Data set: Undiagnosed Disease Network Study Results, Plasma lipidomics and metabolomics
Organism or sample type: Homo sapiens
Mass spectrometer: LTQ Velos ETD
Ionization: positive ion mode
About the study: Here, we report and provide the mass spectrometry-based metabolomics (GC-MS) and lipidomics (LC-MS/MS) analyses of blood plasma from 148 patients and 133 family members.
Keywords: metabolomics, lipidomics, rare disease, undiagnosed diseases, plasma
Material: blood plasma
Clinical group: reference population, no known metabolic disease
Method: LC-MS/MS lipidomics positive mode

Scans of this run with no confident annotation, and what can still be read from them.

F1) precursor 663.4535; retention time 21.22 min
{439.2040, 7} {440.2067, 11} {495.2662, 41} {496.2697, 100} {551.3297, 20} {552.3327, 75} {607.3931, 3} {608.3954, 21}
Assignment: Likely Tris(2,4-di-tert-butylphenyl)phosphate, CC(C)(C)c1ccc(OP(=O)(Oc2ccc(C(C)(C)C)cc2C(C)(C)C)Oc2ccc(C(C)(C)C)cc2C(C)(C)C)c(C(C)(C)C)c1 (C42H63O4P, [M+H]+).

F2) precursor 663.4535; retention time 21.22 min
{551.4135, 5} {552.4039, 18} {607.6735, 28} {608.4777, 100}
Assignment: Composition C42H64O4P+; not identified further. This scan alone may not settle the call.

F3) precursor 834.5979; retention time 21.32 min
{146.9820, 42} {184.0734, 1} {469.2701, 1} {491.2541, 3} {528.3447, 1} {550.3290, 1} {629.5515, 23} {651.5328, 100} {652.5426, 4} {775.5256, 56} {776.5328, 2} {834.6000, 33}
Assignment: Ion formula probably C46H86NNaO8P+. Likely class: Glycerophospholipids.
Fragment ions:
146.9820 C2H5NaO4P+
629.5515 C41H73O4+
775.5256 C43H77NaO8P+ loss of C3H9N
834.6000 precursor

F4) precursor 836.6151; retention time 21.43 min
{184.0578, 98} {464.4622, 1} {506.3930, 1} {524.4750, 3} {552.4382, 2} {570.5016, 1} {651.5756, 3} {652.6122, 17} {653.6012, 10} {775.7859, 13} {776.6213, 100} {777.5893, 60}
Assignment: Ion formula probably C48H87NO8P+. This scan alone may not settle the call.

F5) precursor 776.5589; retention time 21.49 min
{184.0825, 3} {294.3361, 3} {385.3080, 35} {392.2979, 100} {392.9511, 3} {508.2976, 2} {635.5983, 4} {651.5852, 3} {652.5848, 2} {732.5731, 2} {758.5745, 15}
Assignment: Composition C45H79NO7P+; not identified further. This scan alone may not settle the call.

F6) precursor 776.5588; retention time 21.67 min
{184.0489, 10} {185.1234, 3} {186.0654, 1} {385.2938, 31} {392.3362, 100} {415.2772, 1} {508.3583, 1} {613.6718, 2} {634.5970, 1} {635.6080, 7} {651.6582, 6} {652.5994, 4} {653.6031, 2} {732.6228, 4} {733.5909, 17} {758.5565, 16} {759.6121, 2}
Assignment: Ion formula probably C45H79NO7P+. This scan alone may not settle the call.

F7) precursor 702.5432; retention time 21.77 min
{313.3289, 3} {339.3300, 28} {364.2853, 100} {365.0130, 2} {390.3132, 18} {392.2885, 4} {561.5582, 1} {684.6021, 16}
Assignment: Ion formula probably C39H77NO7P+. This scan alone may not settle the call.
Fragment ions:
364.2853 C22H38NO3+
390.3132 C21H45NO3P+

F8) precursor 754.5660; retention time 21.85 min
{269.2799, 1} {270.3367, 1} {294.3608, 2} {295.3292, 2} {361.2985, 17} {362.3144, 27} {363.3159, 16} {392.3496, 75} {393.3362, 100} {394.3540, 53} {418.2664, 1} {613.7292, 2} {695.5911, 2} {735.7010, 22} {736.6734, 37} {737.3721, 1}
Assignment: Ion formula probably C43H79NO7P+. The selected precursor is its M+2 isotope peak.

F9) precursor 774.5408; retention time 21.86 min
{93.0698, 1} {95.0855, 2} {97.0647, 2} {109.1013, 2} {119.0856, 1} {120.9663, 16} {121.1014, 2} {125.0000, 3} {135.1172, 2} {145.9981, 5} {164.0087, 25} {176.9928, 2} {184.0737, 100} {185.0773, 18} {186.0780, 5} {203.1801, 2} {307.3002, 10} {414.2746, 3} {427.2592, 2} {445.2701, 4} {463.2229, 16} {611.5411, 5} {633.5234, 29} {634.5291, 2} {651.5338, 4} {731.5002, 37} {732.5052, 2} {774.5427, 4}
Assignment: Ion formula probably C43H78NNaO7P+. Likely class: Glycerophospholipids. This scan alone may not settle the call.
Fragment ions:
145.9981 C2H6NNaO3P+
164.0087 C2H8NNaO4P+
307.3002 C21H39O+
463.2229 C23H37NaO6P+
611.5411 C41H71O3+ loss of C2H7NNaO4P
731.5002 C41H73NaO7P+ loss of C2H5N
774.5427 precursor

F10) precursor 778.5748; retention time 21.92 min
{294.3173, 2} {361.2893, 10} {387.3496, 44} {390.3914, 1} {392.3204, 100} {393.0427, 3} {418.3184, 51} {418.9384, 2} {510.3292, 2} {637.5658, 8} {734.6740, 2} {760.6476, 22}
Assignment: Ion formula probably C45H81NO7P+. This scan alone may not settle the call.
Fragment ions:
361.2893 C27H37+
387.3496 C26H45NO+•

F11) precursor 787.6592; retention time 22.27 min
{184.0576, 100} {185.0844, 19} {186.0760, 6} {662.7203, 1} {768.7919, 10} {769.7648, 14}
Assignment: Ion formula probably C45H90N2O6P+. The selected precursor is its M+2 isotope peak.

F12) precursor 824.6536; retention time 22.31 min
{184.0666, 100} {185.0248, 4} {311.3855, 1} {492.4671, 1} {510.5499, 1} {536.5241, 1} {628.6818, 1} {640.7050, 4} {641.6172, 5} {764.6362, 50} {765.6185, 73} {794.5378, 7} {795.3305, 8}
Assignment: Ion formula probably C48H91NO7P+. This scan alone may not settle the call.

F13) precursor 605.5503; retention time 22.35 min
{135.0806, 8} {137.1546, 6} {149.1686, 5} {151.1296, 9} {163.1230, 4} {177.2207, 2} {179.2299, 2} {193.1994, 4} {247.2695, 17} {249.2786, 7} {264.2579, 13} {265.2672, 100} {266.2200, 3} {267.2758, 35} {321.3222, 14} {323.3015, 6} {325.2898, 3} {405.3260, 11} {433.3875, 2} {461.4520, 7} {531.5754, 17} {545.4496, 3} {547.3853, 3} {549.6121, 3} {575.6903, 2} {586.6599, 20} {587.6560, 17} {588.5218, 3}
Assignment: Composition C39H73O4+; not identified further. This scan alone may not settle the call.

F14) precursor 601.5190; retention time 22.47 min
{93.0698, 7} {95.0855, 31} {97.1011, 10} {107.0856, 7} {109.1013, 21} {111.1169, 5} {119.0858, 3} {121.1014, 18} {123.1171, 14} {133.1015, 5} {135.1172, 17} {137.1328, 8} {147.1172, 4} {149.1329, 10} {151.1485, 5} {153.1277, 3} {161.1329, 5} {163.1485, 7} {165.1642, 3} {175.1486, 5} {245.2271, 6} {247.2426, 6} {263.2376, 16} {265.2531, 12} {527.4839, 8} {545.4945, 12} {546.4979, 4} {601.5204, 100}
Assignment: Ion formula probably C39H69O4+.
Fragment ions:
93.0698 C7H9+
95.0855 C7H11+
97.1011 C7H13+
107.0856 C8H11+
109.1013 C8H13+
111.1169 C8H15+
119.0858 C9H11+
121.1014 C9H13+
123.1171 C9H15+
133.1015 C10H13+
135.1172 C10H15+
137.1328 C10H17+
147.1172 C11H15+
149.1329 C11H17+
151.1485 C11H19+
153.1277 C10H17O+
161.1329 C12H17+
163.1485 C12H19+
165.1642 C12H21+
175.1486 C13H19+
245.2271 C18H29+
247.2426 C18H31+
263.2376 C18H31O+
265.2531 C18H33O+
527.4839 C36H63O2+ loss of C3H6O2
545.4945 C36H65O3+ loss of C3H4O
601.5204 precursor

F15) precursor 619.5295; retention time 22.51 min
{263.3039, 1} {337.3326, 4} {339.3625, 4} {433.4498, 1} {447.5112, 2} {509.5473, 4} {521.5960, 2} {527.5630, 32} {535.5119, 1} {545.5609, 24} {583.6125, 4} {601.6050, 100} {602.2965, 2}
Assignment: Reads as inorganic or metal-containing ion.

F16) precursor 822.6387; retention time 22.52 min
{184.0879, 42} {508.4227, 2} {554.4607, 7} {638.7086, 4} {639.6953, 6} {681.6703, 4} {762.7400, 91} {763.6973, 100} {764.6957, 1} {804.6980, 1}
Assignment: Ion formula probably C48H89NO7P+. This scan alone may not settle the call. Some main peaks are unassigned, so the spectrum may be mixed.

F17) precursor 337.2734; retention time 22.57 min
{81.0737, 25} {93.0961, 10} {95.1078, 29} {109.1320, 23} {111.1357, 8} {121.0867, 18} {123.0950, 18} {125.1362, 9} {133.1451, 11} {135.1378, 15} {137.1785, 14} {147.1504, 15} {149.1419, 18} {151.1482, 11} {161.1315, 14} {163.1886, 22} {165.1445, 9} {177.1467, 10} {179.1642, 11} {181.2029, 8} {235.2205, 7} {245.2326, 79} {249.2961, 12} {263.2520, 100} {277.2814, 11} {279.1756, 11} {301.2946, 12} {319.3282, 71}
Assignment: Ion formula probably C21H37O3+. Some main peaks are unassigned, so the spectrum may be mixed.

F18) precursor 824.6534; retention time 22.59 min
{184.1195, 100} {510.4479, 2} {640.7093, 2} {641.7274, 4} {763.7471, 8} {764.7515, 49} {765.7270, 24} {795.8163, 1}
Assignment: Ion formula probably C48H91NO7P+. This scan alone may not settle the call. Some main peaks are unassigned, so the spectrum may be mixed.

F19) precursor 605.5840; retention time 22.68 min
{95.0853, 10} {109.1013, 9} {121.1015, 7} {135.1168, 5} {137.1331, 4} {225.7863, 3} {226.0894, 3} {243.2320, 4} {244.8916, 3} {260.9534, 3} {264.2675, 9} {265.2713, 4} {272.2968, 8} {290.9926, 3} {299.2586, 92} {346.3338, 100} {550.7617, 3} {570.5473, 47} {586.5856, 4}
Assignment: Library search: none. No formula scored well. Losses from the precursor: H2O + NH3 to 570.5473. By mass alone: 135.1168 C10H15+, 121.1015 C9H13+, 109.1013 C8H13+, 95.0853 C7H11+.
